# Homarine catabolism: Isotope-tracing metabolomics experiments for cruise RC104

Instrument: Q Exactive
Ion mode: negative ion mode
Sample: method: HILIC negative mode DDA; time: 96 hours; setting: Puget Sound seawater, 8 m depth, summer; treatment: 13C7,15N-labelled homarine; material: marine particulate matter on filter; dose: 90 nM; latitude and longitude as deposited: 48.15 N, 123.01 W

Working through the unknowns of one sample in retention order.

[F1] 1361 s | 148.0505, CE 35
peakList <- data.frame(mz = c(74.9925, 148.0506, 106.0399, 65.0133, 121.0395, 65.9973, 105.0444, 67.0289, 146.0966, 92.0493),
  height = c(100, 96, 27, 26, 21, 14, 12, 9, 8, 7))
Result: Best ion formula, uncertain: C7H6N3O-. This spectrum alone may not be enough to confirm it.

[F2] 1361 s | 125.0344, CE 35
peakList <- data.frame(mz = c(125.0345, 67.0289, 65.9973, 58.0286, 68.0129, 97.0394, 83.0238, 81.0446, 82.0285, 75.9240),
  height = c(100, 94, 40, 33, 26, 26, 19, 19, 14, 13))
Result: Mass differences fit CO to 97.0394, C2H2O to 83.0238, HNCO to 82.0285, CO2 to 81.0446. No formula scored well. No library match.

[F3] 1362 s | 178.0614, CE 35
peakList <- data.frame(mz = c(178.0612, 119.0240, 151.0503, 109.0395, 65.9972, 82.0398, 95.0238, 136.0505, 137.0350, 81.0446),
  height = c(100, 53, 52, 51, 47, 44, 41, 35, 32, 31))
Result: Best ion formula, uncertain: C8H8N3O2-. A better scan would help confirm this.

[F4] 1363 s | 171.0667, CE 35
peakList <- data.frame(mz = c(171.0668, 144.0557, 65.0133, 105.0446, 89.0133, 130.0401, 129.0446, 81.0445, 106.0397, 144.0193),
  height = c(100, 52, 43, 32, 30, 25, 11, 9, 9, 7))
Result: Best ion formula, uncertain: C9H7N4-. This spectrum alone may not be enough to confirm it.

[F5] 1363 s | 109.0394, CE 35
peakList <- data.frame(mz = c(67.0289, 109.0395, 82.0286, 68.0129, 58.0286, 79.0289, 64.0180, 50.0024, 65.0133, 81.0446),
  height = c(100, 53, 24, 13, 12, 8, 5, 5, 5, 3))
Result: Mass differences fit HCN to 82.0286, C2H2O to 67.0289. No formula scored well. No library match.

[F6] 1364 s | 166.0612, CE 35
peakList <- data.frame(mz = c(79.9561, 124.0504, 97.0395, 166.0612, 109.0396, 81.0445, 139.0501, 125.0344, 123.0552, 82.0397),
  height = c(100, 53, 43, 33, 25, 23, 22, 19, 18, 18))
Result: Mass differences fit HCN to 139.0501, C2H2O to 124.0504, HNCO to 123.0552. No formula scored well. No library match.

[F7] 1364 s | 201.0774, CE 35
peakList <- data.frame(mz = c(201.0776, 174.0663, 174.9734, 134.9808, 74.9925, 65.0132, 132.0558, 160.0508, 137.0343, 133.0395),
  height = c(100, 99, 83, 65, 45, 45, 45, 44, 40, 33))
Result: Mass differences fit HCN to 174.0663. No formula scored well. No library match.

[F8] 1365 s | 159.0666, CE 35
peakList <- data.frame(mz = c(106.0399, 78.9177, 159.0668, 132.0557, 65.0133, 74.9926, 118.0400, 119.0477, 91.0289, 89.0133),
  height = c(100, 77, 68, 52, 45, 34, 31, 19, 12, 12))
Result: Best ion formula, uncertain: C8H7N4-. A better scan would help confirm this.

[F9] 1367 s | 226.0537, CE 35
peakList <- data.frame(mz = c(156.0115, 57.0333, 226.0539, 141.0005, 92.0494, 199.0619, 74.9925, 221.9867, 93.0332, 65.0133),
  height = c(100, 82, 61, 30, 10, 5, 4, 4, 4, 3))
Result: Best ion formula, uncertain: C10H12NO3S-. This spectrum alone may not be enough to confirm it.

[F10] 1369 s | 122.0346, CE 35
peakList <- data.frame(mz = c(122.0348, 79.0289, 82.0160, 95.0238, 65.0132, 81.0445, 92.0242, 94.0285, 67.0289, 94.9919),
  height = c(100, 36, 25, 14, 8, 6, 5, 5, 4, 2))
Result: Mass differences fit HCN to 95.0238, CH2O to 92.0242, HNCO to 79.0289. No formula scored well. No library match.

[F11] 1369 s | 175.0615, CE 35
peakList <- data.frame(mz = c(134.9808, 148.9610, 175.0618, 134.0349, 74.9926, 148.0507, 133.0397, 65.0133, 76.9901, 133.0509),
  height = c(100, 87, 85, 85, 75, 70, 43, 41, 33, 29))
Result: Best ion formula, uncertain: C7H11O5-. Much of the strong signal is not assigned to this ion.

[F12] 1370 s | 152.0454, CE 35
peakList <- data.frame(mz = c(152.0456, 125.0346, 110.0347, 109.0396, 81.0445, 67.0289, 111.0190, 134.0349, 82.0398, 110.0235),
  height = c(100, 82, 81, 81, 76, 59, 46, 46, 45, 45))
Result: Best ion formula, uncertain: C6H6N3O2-.

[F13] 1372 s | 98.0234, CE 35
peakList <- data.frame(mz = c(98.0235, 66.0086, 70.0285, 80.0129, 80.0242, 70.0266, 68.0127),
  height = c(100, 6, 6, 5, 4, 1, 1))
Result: Mass differences fit H2O to 80.0129, CO to 70.0285, CH2O to 68.0127. No formula scored well. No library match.

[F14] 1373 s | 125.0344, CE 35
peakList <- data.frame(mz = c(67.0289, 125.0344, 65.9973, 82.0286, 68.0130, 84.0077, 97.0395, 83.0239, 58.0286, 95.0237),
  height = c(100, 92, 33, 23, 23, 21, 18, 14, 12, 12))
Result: Mass differences fit CO to 97.0395, CH2O to 95.0237, C2H2O to 83.0239, HNCO to 82.0286. No formula scored well. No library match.

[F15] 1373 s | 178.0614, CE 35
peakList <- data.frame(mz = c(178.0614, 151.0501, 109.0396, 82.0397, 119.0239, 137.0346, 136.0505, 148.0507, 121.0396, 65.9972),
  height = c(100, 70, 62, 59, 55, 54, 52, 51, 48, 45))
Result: Best ion formula, uncertain: C8H8N3O2-. A better scan would help confirm this.
